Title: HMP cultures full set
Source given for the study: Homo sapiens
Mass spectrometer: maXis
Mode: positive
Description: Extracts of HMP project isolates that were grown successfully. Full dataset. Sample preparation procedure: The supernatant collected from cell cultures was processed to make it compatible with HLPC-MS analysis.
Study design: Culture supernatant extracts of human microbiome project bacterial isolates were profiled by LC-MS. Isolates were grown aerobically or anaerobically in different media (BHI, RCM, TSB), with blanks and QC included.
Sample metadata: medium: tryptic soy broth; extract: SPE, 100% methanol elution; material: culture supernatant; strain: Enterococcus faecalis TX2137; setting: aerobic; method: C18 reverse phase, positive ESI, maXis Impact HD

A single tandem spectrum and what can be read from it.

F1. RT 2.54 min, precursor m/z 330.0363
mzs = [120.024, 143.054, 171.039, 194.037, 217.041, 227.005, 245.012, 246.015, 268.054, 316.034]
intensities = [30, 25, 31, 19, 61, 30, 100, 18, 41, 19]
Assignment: Formula candidates: C9H13N3NaO7S+ (score 0.10, explains 86%).
